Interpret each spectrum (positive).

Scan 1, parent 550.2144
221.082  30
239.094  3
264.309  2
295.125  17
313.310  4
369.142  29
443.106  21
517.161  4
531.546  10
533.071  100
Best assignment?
Reads as siloxane background ion. This scan alone may not settle the call. (p = 0.93). Eluted at 3599 s.

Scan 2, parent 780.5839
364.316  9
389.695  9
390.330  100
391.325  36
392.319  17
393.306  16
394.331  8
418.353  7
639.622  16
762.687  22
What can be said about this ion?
Composition C45H83NO7P+; not identified further. This scan alone may not settle the call. Eluted at 3608 s.

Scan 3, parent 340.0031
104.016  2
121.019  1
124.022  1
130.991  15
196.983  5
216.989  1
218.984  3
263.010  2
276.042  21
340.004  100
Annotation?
Tentative formulas, best first: C12H10N3O5S2+ 0.13. Eluted at 3609 s.

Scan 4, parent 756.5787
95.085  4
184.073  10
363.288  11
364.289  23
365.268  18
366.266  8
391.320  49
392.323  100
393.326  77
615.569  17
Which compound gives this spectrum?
Best ion formula, uncertain: C43H81NO7P+. What was isolated is the M+2 isotope of that ion. (p = 0.52). Eluted at 3613 s.

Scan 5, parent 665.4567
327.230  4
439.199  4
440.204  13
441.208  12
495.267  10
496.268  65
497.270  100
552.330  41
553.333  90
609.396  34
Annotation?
Best ion formula, uncertain: C42H64O4P+. What was isolated is the M+2 isotope of that ion. Eluted at 3616 s.

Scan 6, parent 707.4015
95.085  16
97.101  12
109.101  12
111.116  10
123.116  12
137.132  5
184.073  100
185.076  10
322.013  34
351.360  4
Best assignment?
Low-mass fragments fit 137.132 C10H17+, 123.116 C9H15+, 111.116 C8H15+, 109.101 C8H13+, 97.101 C7H13+, 95.085 C7H11+. Eluted at 3620 s.

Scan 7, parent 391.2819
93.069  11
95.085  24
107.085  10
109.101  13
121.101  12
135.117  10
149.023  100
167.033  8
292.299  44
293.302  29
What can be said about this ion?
Best ion formula, uncertain: C24H39O4+. (p = 0.86). Eluted at 3621 s.
Assigned peaks: 93.069 C7H9+ | 95.085 C7H11+ | 107.085 C8H11+ | 109.101 C8H13+ | 121.101 C9H13+ | 135.117 C10H15+ | 149.023 C8H5O3+ | 167.033 C8H7O4+

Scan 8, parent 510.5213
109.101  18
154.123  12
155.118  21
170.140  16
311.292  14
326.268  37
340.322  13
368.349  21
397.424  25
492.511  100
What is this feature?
Best ion formula, uncertain: C33H68NO2+. (p = 0.78). Eluted at 3623 s.
Assigned peaks: 109.101 C8H13+ | 154.123 C9H16NO+ | 311.292 C20H39O2+ | 368.349 C23H46NO2+ | 492.511 C33H66NO+ (loss of H2O)

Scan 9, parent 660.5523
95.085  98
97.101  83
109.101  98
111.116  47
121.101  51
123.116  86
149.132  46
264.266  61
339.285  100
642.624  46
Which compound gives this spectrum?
Composition C41H74NO5+; not identified further. (p = 0.94). Eluted at 3626 s.
Assigned peaks: 95.085 C7H11+ | 97.101 C7H13+ | 109.101 C8H13+ | 111.116 C8H15+ | 121.101 C9H13+ | 123.116 C9H15+ | 149.132 C11H17+ | 264.266 C18H34N+

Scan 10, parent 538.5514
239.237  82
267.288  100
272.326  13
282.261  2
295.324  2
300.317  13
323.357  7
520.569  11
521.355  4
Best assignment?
Composition C35H72NO2+; not identified further. This scan alone may not settle the call. Some main peaks are unassigned, so the spectrum may be mixed. Eluted at 3632 s.

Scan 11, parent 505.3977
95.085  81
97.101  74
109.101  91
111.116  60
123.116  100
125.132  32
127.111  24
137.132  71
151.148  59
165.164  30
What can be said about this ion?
Low-mass fragments fit 165.164 C12H21+, 151.148 C11H19+, 137.132 C10H17+, 125.132 C9H17+, 123.116 C9H15+, 111.116 C8H15+, 109.101 C8H13+, 97.101 C7H13+, 95.085 C7H11+. Eluted at 3634 s.

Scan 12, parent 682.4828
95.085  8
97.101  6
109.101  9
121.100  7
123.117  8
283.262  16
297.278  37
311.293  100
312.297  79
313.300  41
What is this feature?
Low-mass fragments fit 123.117 C9H15+, 121.100 C9H13+, 109.101 C8H13+, 97.101 C7H13+, 95.085 C7H11+. Eluted at 3635 s.

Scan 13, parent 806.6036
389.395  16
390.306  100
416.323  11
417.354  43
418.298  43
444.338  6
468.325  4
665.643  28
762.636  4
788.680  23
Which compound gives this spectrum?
Composition C47H85NO7P+; not identified further. This scan alone may not settle the call. Eluted at 3646 s.

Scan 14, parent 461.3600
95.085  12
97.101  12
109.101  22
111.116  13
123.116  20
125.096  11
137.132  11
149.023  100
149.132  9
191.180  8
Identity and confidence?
Likely formula C29H48O4 ([M+H]+, ion C29H49O4+). Class: Benzene and substituted derivatives. (p = 0.85). Eluted at 3649 s.
Chance of each structure for C29H48O4 [M+H]+: 1-O-decyl 2-O-undecyl benzene-1,2-dicarboxylate, CCCCCCCCCCCOC(=O)c1ccccc1C(=O)OCCCCCCCCCC 0.19 | 2-henicosoxycarbonylbenzoic acid, CCCCCCCCCCCCCCCCCCCCCOC(=O)c1ccccc1C(=O)O 0.07 | 1-O-decyl 2-O-(9-methyldecyl) benzene-1,2-dicarboxylate, CCCCCCCCCCOC(=O)c1ccccc1C(=O)OCCCCCCCCC(C)C 0.03 | none of these 0.71
Assigned peaks: 95.085 C7H11+ | 97.101 C7H13+ | 109.101 C8H13+ | 111.116 C8H15+ | 123.116 C9H15+ | 125.096 C8H13O+ | 137.132 C10H17+ | 149.023 C8H5O3+ | 149.132 C11H17+ | 191.180 C14H23+

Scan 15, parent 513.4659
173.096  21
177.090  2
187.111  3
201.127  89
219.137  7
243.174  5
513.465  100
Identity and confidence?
Tentative formulas, best first: C35H61O2+ 0.74. The first would be C35H60O2 as [M+H]+. If C35H61O2+: assigned ions: 243.174 C17H23O+, 219.137 C14H19O2+, 201.127 C14H17O+, 173.096 C12H13O+. Eluted at 3654 s.

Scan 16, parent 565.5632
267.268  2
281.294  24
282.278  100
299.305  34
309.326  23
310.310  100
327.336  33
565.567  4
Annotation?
Likely N-[2-(hexadecanoylamino)ethyl]octadecanamide, CCCCCCCCCCCCCCCCCC(=O)NCCNC(=O)CCCCCCCCCCCCCCC or a close isomer (C36H72N2O2, [M+H]+). (p = 0.73). Eluted at 3667 s.
Chance of each structure for C36H72N2O2 [M+H]+: N-[2-(hexadecanoylamino)ethyl]octadecanamide, CCCCCCCCCCCCCCCCCC(=O)NCCNC(=O)CCCCCCCCCCCCCCC 0.73 | none of these 0.27
Assigned peaks: 281.294 C18H37N2+ | 282.278 C18H36NO+ | 299.305 C18H39N2O+ | 309.326 C20H41N2+ | 310.310 C20H40NO+ | 327.336 C20H43N2O+ | 565.567 C36H73N2O2+ precursor

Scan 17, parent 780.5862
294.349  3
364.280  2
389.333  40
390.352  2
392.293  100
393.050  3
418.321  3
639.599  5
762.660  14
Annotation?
Best ion formula, uncertain: C45H83NO7P+. (p = 0.82). Eluted at 3670 s.
Assigned peaks: 392.293 C27H38NO+

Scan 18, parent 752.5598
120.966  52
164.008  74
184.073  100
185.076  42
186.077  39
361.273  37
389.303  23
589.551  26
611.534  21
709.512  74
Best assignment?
No annotation. Eluted at 3676 s.

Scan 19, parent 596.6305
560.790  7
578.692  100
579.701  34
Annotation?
Best ion formula, uncertain: C39H82NO2+. Eluted at 3678 s.

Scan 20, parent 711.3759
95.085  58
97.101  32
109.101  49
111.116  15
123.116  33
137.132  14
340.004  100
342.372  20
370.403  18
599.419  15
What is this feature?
Low-mass fragments fit 137.132 C10H17+, 123.116 C9H15+, 111.116 C8H15+, 109.101 C8H13+, 97.101 C7H13+, 95.085 C7H11+. Eluted at 3694 s.

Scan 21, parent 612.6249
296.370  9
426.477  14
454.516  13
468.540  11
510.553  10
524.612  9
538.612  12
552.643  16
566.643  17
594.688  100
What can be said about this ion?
Reads as inorganic or metal-containing ion. (p = 0.65). Eluted at 3706 s.

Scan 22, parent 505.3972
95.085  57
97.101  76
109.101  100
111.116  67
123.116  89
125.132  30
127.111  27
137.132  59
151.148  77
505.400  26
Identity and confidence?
Tentative formulas, best first: C30H53N2O4+ 0.70. The first would be C30H52N2O4 as [M+H]+. If C30H53N2O4+: fragments: 151.148 C11H19+, 137.132 C10H17+, 127.111 C8H15O+, 125.132 C9H17+, 123.116 C9H15+, 111.116 C8H15+, 109.101 C8H13+, 97.101 C7H13+, 95.085 C7H11+. Eluted at 3706 s.

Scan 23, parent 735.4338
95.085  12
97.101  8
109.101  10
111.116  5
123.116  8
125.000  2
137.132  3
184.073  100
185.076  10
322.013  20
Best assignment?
Low-mass fragments fit 123.116 C9H15+, 111.116 C8H15+, 109.101 C8H13+, 97.101 C7H13+, 95.085 C7H11+. Eluted at 3709 s.

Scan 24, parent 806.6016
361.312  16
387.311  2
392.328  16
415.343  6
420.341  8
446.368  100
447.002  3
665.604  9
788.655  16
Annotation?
Likely formula C47H86NO8P ([M+H-H2O]+, ion C47H85NO7P+). (p = 0.74). Eluted at 3710 s.

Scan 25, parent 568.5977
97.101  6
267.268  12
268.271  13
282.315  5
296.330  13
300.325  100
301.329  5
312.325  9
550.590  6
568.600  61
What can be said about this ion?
Tentative formulas, best first: C37H78NO2+ 0.83. The first would be C37H77NO2 as [M+H]+. If C37H78NO2+: main product ions: 550.590 C37H76NO+, 312.325 C20H42NO+, 300.325 C19H42NO+, 296.330 C20H42N+, 282.315 C19H40N+, 267.268 C18H35O+, 97.101 C7H13+. Eluted at 3716 s.

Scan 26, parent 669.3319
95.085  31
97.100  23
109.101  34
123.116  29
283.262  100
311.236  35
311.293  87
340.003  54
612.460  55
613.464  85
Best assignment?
Low-mass fragments fit 123.116 C9H15+, 109.101 C8H13+, 97.100 C7H13+, 95.085 C7H11+. Eluted at 3717 s.

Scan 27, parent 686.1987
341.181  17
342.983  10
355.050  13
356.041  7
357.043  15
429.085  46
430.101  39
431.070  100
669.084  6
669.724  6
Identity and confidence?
Reads as siloxane background ion. This scan alone may not settle the call. (p = 0.93). Eluted at 3720 s.

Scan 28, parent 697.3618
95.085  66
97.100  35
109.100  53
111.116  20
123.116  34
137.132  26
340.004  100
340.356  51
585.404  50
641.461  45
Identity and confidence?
Low-mass fragments fit 137.132 C10H17+, 123.116 C9H15+, 111.116 C8H15+, 109.100 C8H13+, 97.100 C7H13+, 95.085 C7H11+. Eluted at 3720 s.

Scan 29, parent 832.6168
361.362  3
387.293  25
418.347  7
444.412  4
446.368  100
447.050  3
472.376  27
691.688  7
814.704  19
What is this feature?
Best ion formula, uncertain: C49H87NO7P+. (p = 0.71). Eluted at 3722 s.
Assigned peaks: 418.347 C30H44N+ | 472.376 C30H50NO3+

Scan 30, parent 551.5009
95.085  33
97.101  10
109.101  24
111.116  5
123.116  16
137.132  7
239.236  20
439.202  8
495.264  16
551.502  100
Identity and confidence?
Composition C35H67O4+; not identified further. Class: Glycerolipids. (p = 1.00). Eluted at 3724 s.
Assigned peaks: 95.085 C7H11+ | 97.101 C7H13+ | 109.101 C8H13+ | 111.116 C8H15+ | 123.116 C9H15+ | 137.132 C10H17+ | 239.236 C16H31O+ | 551.502 C35H67O4+ precursor

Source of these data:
Organism or sample type: Homo sapiens
Acquired on: LTQ Orbitrap Velos
Sample: extract: MPLEx chloroform phase (lipids); treatment: mock infection; material: primary human microvascular endothelial cells; time: 36 h; method: lipidomics, positive mode, HSS T3 column, LTQ Orbitrap Velos
Title: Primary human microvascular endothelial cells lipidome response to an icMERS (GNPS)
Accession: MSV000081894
